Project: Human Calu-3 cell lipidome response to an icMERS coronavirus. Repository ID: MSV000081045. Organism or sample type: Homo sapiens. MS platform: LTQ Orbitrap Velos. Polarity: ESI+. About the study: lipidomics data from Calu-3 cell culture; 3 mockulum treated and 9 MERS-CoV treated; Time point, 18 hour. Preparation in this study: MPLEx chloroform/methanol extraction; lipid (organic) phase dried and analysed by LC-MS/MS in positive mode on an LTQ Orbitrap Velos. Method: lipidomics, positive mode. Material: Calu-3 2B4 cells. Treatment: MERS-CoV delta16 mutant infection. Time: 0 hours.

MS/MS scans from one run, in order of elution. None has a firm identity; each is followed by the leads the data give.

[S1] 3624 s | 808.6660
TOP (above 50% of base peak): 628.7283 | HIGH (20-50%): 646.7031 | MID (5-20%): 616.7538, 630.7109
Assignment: Ion formula C48H90NO8+; adduct and structure open. A better scan would help confirm this. Some main peaks are unassigned, so the spectrum may be mixed.

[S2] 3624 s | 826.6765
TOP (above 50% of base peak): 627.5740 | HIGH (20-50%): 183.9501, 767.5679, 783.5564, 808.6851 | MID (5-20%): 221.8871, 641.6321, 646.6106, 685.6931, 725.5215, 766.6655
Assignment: Tentative composition C48H92NO9+. A better scan would help confirm this.

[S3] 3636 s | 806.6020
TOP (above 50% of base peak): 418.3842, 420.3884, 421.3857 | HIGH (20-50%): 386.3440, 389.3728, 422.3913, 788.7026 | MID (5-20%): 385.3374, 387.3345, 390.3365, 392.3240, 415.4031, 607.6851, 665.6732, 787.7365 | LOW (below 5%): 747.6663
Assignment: Tentative composition C47H85NO7P+. A better scan would help confirm this.

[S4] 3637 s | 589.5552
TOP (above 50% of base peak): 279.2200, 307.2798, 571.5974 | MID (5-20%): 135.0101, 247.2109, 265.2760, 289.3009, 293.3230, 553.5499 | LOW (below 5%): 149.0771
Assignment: Ion formula C39H73O3+; adduct and structure open. A better scan would help confirm this. Some main peaks are unassigned, so the spectrum may be mixed.

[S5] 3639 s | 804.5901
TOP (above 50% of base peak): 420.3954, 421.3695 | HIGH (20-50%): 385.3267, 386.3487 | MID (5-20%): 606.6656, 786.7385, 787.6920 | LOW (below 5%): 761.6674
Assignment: Ion formula C47H83NO7P+; adduct and structure open. Likely class: Glycerophospholipids. A better scan would help confirm this.

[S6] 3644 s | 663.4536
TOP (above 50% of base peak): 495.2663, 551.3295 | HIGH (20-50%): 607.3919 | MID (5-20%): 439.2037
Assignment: Precursor loses C4H8 to 607.3919. [M+H]+ of C42H63O4P; probably Tris(2,4-di-tert-butylphenyl)phosphate, CC(C)(C)c1ccc(OP(=O)(Oc2ccc(C(C)(C)C)cc2C(C)(C)C)Oc2ccc(C(C)(C)C)cc2C(C)(C)C)c(C(C)(C)C)c1 or a near isomer. Likely class: Organic phosphoric acids and derivatives.
Possible structures for C42H63O4P [M+H]+ (probability): Tris(2,4-di-tert-butylphenyl)phosphate, CC(C)(C)c1ccc(OP(=O)(Oc2ccc(C(C)(C)C)cc2C(C)(C)C)Oc2ccc(C(C)(C)C)cc2C(C)(C)C)c(C(C)(C)C)c1 (0.40); tris(3,5-ditert-butylphenyl) phosphate, CC(C)(C)c1cc(OP(=O)(Oc2cc(C(C)(C)C)cc(C(C)(C)C)c2)Oc2cc(C(C)(C)C)cc(C(C)(C)C)c2)cc(C(C)(C)C)c1 (0.04); none of these (0.56)

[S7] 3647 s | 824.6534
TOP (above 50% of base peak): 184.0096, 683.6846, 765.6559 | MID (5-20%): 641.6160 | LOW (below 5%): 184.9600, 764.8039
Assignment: Tentative composition C48H91NO7P+. A better scan would help confirm this.

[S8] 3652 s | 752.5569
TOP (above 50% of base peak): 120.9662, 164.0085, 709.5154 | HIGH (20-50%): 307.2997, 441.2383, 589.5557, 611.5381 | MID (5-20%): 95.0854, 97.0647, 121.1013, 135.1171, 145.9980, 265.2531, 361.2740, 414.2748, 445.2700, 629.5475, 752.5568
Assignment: Precursor loses C2H8NO4P to 611.5381. Tentative composition C41H80NNaO7P+. Another ion of the same compound would help confirm this.
